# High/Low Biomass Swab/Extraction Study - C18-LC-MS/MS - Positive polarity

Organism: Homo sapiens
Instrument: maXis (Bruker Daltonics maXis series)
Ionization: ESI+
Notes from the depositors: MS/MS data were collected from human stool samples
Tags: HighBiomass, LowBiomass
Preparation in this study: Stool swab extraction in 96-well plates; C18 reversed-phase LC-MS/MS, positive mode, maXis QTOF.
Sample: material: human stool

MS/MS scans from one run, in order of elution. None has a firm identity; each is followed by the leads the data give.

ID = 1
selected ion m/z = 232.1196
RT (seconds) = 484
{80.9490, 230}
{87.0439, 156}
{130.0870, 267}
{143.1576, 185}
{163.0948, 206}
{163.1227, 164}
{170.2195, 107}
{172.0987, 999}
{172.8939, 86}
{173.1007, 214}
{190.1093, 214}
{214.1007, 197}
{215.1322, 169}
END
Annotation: Neutral losses: C2H2O to 190.1093, C2H4O2 to 172.0987. Fragments with one fitting formula: 87.0439 C4H7O2+.

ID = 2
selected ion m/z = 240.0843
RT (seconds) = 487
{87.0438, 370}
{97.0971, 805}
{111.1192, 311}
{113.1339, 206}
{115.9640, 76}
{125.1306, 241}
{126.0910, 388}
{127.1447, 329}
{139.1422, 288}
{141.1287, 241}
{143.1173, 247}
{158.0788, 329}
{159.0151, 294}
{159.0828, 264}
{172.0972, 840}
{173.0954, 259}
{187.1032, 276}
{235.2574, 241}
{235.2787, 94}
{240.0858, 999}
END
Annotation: Fragments with one fitting formula: 87.0438 C4H7O2+.

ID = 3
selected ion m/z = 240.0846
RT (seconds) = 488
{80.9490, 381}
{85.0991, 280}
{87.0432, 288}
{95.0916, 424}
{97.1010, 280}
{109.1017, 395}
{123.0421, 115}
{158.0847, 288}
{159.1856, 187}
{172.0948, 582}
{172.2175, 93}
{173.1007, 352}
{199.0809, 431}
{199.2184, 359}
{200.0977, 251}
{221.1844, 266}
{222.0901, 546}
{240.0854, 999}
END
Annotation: Fragments with one fitting formula: 97.1010 C7H13+, 87.0432 C4H7O2+.

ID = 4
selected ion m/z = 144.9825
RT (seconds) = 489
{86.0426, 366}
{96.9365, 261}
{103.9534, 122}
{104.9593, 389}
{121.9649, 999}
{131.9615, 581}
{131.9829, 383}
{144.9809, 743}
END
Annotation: Reads as inorganic or metal-containing ion. Estimated probability 0.80.

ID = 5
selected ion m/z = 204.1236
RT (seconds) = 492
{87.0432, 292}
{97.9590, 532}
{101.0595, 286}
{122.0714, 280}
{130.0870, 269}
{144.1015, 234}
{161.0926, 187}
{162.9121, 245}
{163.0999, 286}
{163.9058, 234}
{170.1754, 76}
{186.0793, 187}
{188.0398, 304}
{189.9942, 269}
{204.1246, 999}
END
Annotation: Best ion formula, uncertain: C9H18NO4+. The call may need more than this one scan.

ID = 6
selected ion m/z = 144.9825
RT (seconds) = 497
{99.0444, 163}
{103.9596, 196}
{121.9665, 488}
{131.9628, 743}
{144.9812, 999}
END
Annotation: Likely iron adduct ion: FeC3H7NO2+. A better scan would help confirm this. Estimated probability 0.93.

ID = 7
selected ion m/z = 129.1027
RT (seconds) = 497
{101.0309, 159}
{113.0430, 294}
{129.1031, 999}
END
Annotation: Composition C6H13N2O+; not identified further. A better scan would help confirm this.

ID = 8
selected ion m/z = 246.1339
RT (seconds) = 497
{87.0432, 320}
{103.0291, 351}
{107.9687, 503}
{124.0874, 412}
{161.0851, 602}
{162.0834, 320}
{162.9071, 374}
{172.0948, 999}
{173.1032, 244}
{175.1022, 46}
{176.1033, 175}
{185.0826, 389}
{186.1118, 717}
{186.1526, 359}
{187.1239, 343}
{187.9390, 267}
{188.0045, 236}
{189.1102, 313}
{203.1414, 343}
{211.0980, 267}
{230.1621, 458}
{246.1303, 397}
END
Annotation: Neutral losses: H2O + NH3 to 211.0980, C2H4O2 to 186.1118. Fragments with one fitting formula: 87.0432 C4H7O2+.
